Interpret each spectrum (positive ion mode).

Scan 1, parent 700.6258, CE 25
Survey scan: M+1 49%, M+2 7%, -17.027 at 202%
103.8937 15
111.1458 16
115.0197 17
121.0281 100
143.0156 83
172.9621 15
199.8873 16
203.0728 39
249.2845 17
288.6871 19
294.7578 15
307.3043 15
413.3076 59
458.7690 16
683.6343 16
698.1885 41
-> Tentative composition C42H86NO4S+. This ion alone may not settle the call. RT 28.8 min.

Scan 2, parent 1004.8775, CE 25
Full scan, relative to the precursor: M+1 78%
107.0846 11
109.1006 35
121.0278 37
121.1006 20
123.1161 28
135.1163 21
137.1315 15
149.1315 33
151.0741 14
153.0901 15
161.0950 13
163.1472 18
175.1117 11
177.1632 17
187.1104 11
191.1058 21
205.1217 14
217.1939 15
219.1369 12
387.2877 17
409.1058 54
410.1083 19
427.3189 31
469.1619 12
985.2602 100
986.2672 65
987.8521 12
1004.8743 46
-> No confident match or formula. RT 28.8 min.

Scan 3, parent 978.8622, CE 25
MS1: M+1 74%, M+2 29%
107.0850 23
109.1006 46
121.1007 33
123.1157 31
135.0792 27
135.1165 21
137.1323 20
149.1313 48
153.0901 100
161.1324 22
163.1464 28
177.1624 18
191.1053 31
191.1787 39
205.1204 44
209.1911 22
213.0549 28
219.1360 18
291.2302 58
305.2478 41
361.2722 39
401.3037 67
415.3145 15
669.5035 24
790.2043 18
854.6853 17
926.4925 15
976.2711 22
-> No annotation. RT 28.9 min.

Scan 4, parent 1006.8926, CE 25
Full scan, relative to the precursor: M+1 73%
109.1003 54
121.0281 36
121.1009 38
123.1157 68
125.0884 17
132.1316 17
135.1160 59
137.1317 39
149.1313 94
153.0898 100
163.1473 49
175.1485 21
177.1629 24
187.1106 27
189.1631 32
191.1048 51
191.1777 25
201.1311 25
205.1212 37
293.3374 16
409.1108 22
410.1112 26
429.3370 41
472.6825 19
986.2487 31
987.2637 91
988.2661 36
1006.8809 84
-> Unknown. RT 29.2 min.

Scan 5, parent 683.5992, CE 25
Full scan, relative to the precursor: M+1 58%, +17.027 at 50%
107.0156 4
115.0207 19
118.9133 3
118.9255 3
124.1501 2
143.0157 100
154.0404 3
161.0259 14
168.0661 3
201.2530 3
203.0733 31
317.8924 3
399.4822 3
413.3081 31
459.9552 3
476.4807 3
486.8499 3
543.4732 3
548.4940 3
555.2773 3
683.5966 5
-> [M+H]+ of C42H82O4S; a weak lead is octadecyl 3-(3-octadecoxy-3-oxopropyl)sulfanylpropanoate, CCCCCCCCCCCCCCCCCCOC(=O)CCSCCC(=O)OCCCCCCCCCCCCCCCCCC or something close to it. (p = 0.59). RT 29.2 min.
Chance of each structure for C42H82O4S [M+H]+: 59% octadecyl 3-(3-octadecoxy-3-oxopropyl)sulfanylpropanoate, CCCCCCCCCCCCCCCCCCOC(=O)CCSCCC(=O)OCCCCCCCCCCCCCCCCCC | 41% something else
Peaks: m/z 683.5966 C42H83O4S+ (precursor) | m/z 203.0733 C9H15O3S+ | m/z 161.0259 C6H9O3S+ | m/z 143.0157 C6H7O2S+ | m/z 115.0207 C5H7OS+ | m/z 107.0156 C3H7O2S+

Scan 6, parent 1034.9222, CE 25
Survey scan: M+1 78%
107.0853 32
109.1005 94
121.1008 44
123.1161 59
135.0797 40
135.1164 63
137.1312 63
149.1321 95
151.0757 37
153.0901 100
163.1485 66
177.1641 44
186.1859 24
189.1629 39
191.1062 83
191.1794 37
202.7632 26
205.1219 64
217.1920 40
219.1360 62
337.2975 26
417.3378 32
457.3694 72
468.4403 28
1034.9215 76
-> Not annotated. RT 29.4 min.

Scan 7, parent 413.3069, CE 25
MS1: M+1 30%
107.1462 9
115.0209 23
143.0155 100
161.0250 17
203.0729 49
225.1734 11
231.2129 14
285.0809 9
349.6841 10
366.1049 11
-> Tentative composition C24H45O3S+. May be an in-source fragment. (p = 0.59). RT 29.7 min.
Peaks: m/z 231.2129 C14H31S+ (C10H14O3 lost) | m/z 203.0729 C9H15O3S+ | m/z 161.0250 C6H9O3S+ | m/z 143.0155 C6H7O2S+ | m/z 115.0209 C5H7OS+

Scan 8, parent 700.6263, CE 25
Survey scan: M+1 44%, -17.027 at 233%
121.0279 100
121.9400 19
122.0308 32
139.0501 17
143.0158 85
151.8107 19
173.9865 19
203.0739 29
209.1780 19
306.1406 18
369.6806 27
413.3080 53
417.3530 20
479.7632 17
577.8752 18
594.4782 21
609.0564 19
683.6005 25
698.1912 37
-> Tentative composition C42H86NO4S+. This ion alone may not settle the call. RT 29.8 min.

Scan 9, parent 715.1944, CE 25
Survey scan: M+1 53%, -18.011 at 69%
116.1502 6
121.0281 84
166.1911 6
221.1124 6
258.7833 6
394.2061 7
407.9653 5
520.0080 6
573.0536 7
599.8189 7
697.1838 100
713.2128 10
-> Candidate ion formulas, none certain: C28H40KN2O17+, score 0.30. RT 30.1 min.

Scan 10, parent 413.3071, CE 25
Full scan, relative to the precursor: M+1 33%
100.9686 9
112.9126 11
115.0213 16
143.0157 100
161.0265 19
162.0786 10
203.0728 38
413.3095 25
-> Tentative composition C24H45O3S+. May be an in-source fragment. (p = 0.72). RT 30.1 min.
Peaks: m/z 413.3095 C24H45O3S+ (precursor) | m/z 203.0728 C9H15O3S+ | m/z 161.0265 C6H9O3S+ | m/z 143.0157 C6H7O2S+ | m/z 115.0213 C5H7OS+ | m/z 100.9686 C3HO2S+

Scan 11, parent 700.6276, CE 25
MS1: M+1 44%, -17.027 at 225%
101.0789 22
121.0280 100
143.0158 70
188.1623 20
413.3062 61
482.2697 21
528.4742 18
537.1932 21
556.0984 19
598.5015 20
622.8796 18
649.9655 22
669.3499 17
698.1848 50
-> Tentative composition C42H86NO4S+. This ion alone may not settle the call. Much of the strong signal is not assigned to this ion. RT 30.4 min.

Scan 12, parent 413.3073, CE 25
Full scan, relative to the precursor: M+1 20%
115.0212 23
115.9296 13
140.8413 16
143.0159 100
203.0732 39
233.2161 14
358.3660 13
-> Tentative composition C24H45O3S+. May be an in-source fragment. (p = 0.76). RT 30.5 min.
Peaks: m/z 203.0732 C9H15O3S+ | m/z 143.0159 C6H7O2S+ | m/z 115.0212 C5H7OS+

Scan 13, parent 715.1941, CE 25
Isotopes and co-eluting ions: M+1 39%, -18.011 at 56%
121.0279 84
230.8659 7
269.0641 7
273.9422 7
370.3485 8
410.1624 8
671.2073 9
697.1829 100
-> Candidate ion formulas, none certain: C28H40KN2O17+, score 0.85. The first would be C28H40N2O17 as [M+K]+. Assuming C28H40KN2O17+: peaks explained: 697.1829 C28H38KN2O16+, 273.9422 C2H5KNO12+, 269.0641 C12H13O7+, 121.0279 C7H5O2+. RT 30.5 min.

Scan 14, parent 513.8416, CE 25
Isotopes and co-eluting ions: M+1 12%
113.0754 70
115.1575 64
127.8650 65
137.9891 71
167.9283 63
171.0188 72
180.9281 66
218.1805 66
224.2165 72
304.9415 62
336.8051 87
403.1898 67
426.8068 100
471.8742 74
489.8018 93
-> Reads as inorganic or metal-containing ion. This scan alone may not settle the call. (p = 0.78). RT 31.6 min.

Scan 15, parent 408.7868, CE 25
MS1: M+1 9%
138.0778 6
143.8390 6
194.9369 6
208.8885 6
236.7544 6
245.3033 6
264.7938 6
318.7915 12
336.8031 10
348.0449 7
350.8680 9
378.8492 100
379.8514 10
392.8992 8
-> Reads as inorganic or metal-containing ion. (p = 0.65). RT 31.6 min.

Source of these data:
Species: Hevea collina
MS platform: Thermo LTQ XL
Study design: Latex lipidomes of six Hevea species and varieties were compared to find lipid differences that may underlie latex properties. H. brasiliensis was compared with related Hevea species, using three biological replicates per sample.
This injection: method: positive mode, reversed phase C18; material: latex; chromatography: Reversed phase; CERI L-column3 C18 Metal-Free column (100 x 2mm, 2µm); sample source: Latex
Study: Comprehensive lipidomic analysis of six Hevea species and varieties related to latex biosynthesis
